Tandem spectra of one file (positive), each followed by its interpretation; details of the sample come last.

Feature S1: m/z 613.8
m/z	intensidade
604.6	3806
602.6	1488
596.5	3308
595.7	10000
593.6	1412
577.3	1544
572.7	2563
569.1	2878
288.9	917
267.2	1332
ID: Likely inorganic or metal-containing ion. Retention 44.3 min. Energy setting: 35.

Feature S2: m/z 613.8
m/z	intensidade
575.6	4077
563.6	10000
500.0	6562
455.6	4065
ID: Likely inorganic or metal-containing ion. The spectrum may be mixed. Retention 44.9 min. Energy setting: 35.

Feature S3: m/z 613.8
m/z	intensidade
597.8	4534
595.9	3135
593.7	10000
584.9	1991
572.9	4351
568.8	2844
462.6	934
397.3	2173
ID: Likely inorganic or metal-containing ion. Retention 45.3 min. Energy setting: 35.

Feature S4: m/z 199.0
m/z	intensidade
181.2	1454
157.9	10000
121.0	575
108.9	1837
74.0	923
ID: Likely inorganic or metal-containing ion. Retention 45.6 min. Energy setting: 35.

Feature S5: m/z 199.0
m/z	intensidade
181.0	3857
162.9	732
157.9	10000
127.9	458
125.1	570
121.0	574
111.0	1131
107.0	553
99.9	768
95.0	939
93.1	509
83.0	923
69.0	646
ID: Likely inorganic or metal-containing ion. The spectrum may be mixed. Retention 47.2 min. Energy setting: 35.

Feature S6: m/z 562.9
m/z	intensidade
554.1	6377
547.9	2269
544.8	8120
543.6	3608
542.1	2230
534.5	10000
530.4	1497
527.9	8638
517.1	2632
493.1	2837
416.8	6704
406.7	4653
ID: Likely inorganic or metal-containing ion. Retention 47.6 min. Energy setting: 35.

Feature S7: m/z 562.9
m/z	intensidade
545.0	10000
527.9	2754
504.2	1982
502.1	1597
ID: Likely inorganic or metal-containing ion. Retention 47.8 min. Energy setting: 35.

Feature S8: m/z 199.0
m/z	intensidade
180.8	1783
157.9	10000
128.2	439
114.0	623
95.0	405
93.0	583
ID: Likely inorganic or metal-containing ion. Retention 51.4 min. Energy setting: 35.

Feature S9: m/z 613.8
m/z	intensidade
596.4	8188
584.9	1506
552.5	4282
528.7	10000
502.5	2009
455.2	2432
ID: Likely inorganic or metal-containing ion. The spectrum may be mixed. Retention 51.6 min. Energy setting: 35.

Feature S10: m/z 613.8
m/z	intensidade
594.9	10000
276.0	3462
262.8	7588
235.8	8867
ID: Likely inorganic or metal-containing ion. The spectrum may be mixed. Retention 54.0 min. Energy setting: 35.

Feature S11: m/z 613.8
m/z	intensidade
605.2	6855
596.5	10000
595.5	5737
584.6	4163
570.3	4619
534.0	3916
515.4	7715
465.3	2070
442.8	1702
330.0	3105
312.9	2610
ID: Likely inorganic or metal-containing ion. The spectrum may be mixed. Retention 54.7 min. Energy setting: 35.

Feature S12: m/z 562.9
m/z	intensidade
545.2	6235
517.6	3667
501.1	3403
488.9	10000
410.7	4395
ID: Likely inorganic or metal-containing ion. Retention 55.8 min. Energy setting: 35.

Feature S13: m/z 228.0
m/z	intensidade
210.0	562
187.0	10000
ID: Likely inorganic or metal-containing ion. Retention 57.0 min. Energy setting: 35.

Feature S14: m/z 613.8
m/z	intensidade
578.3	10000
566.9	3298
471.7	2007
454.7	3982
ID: Likely inorganic or metal-containing ion. Retention 58.2 min. Energy setting: 35.

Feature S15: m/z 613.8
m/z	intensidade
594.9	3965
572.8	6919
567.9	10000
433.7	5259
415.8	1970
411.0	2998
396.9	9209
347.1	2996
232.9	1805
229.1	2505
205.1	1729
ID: Likely inorganic or metal-containing ion. The spectrum may be mixed. Retention 59.0 min. Energy setting: 35.

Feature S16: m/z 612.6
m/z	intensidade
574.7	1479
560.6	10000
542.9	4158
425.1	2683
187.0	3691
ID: Likely inorganic or metal-containing ion. Retention 59.7 min. Energy setting: 35.

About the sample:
Mass spectrometer: LTQ-FT (Thermo Fisher Scientific)
This injection: a blank or control run
Dataset: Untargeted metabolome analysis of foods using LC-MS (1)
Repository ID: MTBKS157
